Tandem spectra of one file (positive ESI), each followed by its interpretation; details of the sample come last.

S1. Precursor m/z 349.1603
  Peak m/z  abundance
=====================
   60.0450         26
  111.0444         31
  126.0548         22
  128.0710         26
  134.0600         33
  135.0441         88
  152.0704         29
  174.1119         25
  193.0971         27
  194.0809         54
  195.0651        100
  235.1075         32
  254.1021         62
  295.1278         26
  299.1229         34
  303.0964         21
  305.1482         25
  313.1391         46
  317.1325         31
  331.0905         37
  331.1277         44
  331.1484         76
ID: C14H25N2O8+; most likely C14H24N2O8 as [M+H]+. No structure assigned. tR 74 s.
Peak assignments: 60.0450: C2H6NO+ | 111.0444: C6H7O2+ | 126.0548: C6H8NO2+ | 128.0710: C6H10NO2+ | 134.0600: C8H8NO+ | 135.0441: C8H7O2+ | 152.0704: C8H10NO2+ (loss of C6H15NO6) | 174.1119: C8H16NO3+ (loss of C6H9NO5) | 235.1075: C12H15N2O3+ (loss of C2H10O5) | 254.1021: C12H16NO5+ (loss of C2H9NO3) | 313.1391: C14H21N2O6+ (loss of 2 H2O) | 331.1277: C14H21NO8+•

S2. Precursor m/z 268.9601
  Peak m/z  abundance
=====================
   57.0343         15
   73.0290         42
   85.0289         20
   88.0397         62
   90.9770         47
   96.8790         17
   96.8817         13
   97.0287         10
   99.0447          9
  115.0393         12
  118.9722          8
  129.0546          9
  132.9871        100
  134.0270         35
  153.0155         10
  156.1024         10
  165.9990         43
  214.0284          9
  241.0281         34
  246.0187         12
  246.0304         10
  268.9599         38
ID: Reads as inorganic or metal-containing ion. This scan alone may not settle the call. tR 34 s.

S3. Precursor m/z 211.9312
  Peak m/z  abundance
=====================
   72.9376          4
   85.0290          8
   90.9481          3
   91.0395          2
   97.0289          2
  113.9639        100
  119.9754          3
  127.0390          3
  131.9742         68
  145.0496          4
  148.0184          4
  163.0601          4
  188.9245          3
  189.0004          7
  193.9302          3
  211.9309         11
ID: Reads as inorganic or metal-containing ion. tR 47 s.

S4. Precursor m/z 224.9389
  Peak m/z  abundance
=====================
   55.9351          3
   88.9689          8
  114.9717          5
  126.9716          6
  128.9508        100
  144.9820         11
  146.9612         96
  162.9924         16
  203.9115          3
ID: Reads as inorganic or metal-containing ion. tR 48 s.

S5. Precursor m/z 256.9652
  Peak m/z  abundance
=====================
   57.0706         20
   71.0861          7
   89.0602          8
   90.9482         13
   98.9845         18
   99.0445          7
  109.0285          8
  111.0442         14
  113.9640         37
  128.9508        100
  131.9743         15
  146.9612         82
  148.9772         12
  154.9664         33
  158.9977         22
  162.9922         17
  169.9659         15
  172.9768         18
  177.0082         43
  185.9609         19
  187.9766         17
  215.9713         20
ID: Reads as inorganic or metal-containing ion. tR 47 s.

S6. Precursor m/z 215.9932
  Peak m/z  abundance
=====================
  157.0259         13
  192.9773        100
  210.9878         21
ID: Reads as inorganic or metal-containing ion. This scan alone may not settle the call. tR 32 s.

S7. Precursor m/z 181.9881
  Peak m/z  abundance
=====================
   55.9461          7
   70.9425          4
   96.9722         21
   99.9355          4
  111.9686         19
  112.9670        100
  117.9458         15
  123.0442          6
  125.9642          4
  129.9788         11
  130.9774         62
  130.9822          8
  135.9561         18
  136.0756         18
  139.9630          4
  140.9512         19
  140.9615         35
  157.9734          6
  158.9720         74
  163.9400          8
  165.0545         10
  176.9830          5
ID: Reads as inorganic or metal-containing ion. tR 10 s.

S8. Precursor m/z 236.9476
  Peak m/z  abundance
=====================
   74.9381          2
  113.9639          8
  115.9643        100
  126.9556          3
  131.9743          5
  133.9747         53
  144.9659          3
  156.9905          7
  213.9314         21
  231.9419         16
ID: Reads as inorganic or metal-containing ion. tR 45 s.

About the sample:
Source given for the study: environmental samples
Sample metadata: material: marine dissolved organic matter, PPL extract; method: laboratory 9; extract: PPL solid-phase extraction
Project: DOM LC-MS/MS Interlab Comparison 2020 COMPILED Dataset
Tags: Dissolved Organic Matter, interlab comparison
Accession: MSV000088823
